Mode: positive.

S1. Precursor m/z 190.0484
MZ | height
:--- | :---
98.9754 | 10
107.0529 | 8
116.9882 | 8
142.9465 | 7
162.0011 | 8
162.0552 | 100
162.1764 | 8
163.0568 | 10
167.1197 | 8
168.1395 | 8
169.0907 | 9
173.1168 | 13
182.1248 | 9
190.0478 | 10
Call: Best ion formula, uncertain: C10H8NO3+. This scan alone may not settle the call. RT 136 s.

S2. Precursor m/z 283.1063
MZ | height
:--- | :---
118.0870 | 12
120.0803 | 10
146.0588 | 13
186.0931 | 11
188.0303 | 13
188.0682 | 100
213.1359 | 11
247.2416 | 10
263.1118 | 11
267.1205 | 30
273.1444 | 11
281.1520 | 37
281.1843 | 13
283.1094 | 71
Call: Small ions: 120.0803 C8H10N+. RT 146 s.

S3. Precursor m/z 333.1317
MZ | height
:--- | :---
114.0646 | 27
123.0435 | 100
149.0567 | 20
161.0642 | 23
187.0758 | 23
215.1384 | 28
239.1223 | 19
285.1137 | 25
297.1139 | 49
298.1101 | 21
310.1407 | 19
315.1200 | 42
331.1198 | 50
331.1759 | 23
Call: Best ion formula, uncertain: C18H21O6+. RT 149 s.

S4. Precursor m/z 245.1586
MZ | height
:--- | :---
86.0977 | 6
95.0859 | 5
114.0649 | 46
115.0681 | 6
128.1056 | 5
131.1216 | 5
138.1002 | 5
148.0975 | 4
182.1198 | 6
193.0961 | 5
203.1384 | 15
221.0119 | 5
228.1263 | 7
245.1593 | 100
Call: Best ion formula, uncertain: C10H21N4O3+. This scan alone may not settle the call. RT 122 s.
Fragment ions: m/z 95.0859 C7H11+ | m/z 114.0649 C4H8N3O+ | m/z 128.1056 C7H14NO+ | m/z 203.1384 C9H19N2O3+ | m/z 245.1593 C10H21N4O3+ (precursor)

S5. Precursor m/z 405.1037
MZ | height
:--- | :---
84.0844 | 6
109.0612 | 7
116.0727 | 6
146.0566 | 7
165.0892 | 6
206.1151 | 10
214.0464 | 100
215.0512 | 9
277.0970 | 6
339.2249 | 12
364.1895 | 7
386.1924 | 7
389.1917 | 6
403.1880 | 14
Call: Tentatively (2-oxo-2,3-dihydro-1H-indol-3-yl)acetic acid, O=C(O)CC1C(O)=Nc2ccccc21 (C10H9NO3, [2M+Na]+). This ion alone may not settle the call. RT 155 s.
Fragment ions: m/z 146.0566 C7H9NNaO+ | m/z 165.0892 C10H13O2+ | m/z 214.0464 C10H9NNaO3+ | m/z 277.0970 C17H13N2O2+

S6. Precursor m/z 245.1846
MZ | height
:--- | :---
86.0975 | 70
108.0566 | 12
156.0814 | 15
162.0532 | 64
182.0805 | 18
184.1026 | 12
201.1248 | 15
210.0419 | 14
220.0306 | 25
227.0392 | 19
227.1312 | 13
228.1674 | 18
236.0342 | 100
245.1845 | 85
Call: Ion formula C12H25N2O3+; adduct and structure open. This scan alone may not settle the call. Some main peaks are unassigned, so the spectrum may be mixed. RT 134 s.

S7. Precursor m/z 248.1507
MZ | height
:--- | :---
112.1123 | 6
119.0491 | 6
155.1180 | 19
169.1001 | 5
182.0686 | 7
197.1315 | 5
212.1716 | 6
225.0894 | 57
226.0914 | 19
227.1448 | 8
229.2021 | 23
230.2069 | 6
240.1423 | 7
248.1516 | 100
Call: Small ions: 169.1001 C13H13+, 155.1180 C8H15N2O+, 112.1123 C7H14N+. RT 153 s.

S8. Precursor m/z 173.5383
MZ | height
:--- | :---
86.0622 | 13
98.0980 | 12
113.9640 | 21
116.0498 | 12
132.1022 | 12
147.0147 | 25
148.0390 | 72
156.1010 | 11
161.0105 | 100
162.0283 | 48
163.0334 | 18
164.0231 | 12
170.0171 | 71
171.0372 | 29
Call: Unknown. RT 131 s.

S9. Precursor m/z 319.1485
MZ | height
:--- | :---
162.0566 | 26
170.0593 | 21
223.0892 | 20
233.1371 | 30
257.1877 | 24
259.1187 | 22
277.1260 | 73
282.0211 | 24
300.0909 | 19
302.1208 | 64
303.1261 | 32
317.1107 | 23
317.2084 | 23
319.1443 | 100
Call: Precursor loses NH3 to 302.1208. RT 129 s.

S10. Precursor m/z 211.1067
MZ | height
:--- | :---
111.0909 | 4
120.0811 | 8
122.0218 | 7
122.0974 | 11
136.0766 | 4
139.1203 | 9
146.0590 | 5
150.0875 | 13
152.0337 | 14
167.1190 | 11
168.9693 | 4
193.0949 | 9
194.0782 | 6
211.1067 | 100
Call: C10H15N2O3+; most likely C10H14N2O3 as [M+H]+. No structure assigned. RT 125 s.

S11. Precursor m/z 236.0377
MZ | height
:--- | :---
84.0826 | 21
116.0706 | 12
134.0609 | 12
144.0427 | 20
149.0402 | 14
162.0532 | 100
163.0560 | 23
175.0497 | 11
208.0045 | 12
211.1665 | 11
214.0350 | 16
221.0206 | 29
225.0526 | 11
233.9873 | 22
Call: Candidate ion formulas, none certain: C11H10NO3S+, score 0.15. RT 131 s.

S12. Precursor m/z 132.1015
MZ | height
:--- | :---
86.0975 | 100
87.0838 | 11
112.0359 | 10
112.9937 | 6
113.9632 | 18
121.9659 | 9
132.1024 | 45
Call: Ion formula C6H14NO2+; adduct and structure open. This scan alone may not settle the call. RT 143 s.

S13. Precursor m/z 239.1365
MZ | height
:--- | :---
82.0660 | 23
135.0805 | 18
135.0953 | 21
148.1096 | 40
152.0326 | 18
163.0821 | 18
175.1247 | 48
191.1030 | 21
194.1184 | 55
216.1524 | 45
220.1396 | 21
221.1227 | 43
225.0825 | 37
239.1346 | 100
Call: No confident match or formula. RT 147 s.

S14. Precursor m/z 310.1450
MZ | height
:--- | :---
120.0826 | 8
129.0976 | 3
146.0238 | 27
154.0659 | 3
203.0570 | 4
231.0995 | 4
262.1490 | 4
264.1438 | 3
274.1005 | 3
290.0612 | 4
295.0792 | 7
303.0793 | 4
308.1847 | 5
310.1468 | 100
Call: Best ion formula, uncertain: C16H24NO3S+. This scan alone may not settle the call. RT 137 s.

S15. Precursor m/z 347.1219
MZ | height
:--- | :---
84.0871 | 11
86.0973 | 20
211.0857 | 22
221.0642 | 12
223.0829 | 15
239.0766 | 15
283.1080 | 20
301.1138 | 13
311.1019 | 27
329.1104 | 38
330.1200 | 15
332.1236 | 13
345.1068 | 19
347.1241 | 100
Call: Best ion formula, uncertain: C17H19N2O6+. RT 142 s.

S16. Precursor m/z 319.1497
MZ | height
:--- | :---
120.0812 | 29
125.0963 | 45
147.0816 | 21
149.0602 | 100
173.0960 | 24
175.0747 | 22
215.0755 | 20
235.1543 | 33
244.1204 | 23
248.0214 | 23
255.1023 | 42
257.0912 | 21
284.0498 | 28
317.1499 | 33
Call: Small ions: 125.0963 C8H13O+. RT 157 s.

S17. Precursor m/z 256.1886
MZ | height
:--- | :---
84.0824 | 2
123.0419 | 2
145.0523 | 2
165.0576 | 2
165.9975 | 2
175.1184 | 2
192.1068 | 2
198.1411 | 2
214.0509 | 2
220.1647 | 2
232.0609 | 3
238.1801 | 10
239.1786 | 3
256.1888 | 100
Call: Best ion formula, uncertain: C14H26NO3+. This scan alone may not settle the call. RT 140 s.

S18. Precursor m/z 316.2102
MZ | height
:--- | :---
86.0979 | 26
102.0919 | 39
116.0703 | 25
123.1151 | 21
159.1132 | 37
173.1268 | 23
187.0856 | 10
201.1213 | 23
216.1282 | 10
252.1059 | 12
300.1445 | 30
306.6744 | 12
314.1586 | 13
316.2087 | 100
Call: Best ion formula, uncertain: C16H30NO5+. This scan alone may not settle the call. RT 140 s.

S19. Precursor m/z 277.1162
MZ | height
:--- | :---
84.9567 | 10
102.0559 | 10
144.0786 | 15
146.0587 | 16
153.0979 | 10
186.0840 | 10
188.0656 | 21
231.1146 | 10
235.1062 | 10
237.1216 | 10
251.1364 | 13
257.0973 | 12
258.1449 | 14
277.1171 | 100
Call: Best ion formula, uncertain: C14H17N2O4+. This scan alone may not settle the call. RT 124 s.

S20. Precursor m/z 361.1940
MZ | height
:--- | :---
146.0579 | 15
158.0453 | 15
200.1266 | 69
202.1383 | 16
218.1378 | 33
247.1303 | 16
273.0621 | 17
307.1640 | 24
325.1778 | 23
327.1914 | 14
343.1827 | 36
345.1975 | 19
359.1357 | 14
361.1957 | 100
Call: Best ion formula, uncertain: C16H29N2O7+. This scan alone may not settle the call. RT 123 s.

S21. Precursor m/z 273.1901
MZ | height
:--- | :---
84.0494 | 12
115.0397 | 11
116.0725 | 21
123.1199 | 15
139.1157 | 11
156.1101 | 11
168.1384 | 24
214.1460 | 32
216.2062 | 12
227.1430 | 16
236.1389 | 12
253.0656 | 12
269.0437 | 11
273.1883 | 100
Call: Best ion formula, uncertain: C12H25N4O3+. This scan alone may not settle the call. RT 143 s.

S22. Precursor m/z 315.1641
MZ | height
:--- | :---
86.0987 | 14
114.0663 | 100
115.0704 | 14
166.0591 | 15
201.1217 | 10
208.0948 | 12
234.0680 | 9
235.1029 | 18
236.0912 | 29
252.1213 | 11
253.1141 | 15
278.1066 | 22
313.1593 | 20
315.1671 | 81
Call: No annotation. RT 145 s.

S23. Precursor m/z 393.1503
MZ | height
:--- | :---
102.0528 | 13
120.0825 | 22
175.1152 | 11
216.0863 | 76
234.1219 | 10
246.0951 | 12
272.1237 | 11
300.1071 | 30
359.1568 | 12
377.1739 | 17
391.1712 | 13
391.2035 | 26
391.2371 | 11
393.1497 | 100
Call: Tentatively COC(=O)NC(C(=O)OC)C(O)Cc1c(C)nc2n(C)c3nc[nH]c3c(=O)n12 (C16H20N6O6, [M+H]+). This scan alone may not settle the call. RT 150 s.
Fragment ions: m/z 234.1219 C12H16N3O2+ | m/z 246.0951 C10H16NO6+ | m/z 300.1071 C14H14N5O3+ | m/z 393.1497 C16H21N6O6+ (precursor)
Structure candidates for C16H20N6O6 [M+H]+, most likely first: 0.61 COC(=O)NC(C(=O)OC)C(O)Cc1c(C)nc2n(C)c3nc[nH]c3c(=O)n12 | 0.39 none of these

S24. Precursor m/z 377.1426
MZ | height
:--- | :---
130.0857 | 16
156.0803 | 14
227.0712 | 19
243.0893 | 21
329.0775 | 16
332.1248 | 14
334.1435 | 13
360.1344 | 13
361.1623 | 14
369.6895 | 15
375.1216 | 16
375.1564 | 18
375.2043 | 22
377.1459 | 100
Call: Ion formula C17H21N4O6+; adduct and structure open. This scan alone may not settle the call. RT 148 s.

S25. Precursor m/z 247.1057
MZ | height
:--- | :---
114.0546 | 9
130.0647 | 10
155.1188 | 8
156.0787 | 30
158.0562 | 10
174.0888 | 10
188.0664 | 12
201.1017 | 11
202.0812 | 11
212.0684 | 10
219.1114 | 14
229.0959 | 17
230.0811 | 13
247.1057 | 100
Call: Best ion formula, uncertain: C13H15N2O3+. RT 128 s.
Fragment ions: m/z 114.0546 C5H8NO2+ | m/z 130.0647 C9H8N+ | m/z 156.0787 C11H10N+ | m/z 201.1017 C12H13N2O+ | m/z 212.0684 C13H10NO2+ | m/z 219.1114 C12H15N2O2+ | m/z 229.0959 C13H13N2O2+ | m/z 230.0811 C13H12NO3+ | m/z 247.1057 C13H15N2O3+ (precursor)

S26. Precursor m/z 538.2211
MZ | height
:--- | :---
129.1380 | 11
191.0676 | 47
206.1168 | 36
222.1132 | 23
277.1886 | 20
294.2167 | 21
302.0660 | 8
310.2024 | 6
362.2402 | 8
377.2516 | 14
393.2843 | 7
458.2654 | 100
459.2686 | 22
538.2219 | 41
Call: C25H36N3O8S+; most likely C25H35N3O8S as [M+H]+. No structure assigned. This scan alone may not settle the call. RT 155 s.
Fragment ions: m/z 129.1380 C7H17N2+ | m/z 191.0676 C9H9N3O2+• | m/z 206.1168 C12H16NO2+ | m/z 222.1132 C9H20NO3S+ | m/z 277.1886 C16H25N2O2+ | m/z 294.2167 C16H28N3O2+ | m/z 362.2402 C20H32N3O3+ | m/z 377.2516 C22H35NO4+• | m/z 458.2654 C25H36N3O5+ | m/z 538.2219 C25H36N3O8S+ (precursor)

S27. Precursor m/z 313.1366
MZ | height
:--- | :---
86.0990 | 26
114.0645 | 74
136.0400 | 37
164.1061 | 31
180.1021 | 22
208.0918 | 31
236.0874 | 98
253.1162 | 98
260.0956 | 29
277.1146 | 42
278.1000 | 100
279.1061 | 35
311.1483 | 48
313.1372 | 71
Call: Best ion formula, uncertain: C14H21N2O6+. This scan alone may not settle the call. RT 146 s.

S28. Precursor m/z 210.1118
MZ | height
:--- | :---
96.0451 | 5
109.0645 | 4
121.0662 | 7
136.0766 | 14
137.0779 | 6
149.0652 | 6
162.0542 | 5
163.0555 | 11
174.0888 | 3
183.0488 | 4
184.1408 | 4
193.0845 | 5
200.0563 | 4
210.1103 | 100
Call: C11H16NO3+; most likely C11H15NO3 as [M+H]+. No structure assigned. RT 128 s.

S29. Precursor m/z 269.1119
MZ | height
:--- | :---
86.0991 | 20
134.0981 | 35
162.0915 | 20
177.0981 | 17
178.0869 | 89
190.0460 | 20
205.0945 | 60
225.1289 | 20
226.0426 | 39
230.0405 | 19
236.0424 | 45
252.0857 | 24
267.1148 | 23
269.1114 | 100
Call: Best ion formula, uncertain: C12H17N2O5+. RT 135 s.

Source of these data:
Organism: Mus musculus
Mass spectrometer: maXis
Preparation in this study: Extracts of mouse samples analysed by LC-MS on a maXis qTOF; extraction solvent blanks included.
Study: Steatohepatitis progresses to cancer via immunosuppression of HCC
Keywords: HCC, NAFLD, NASH
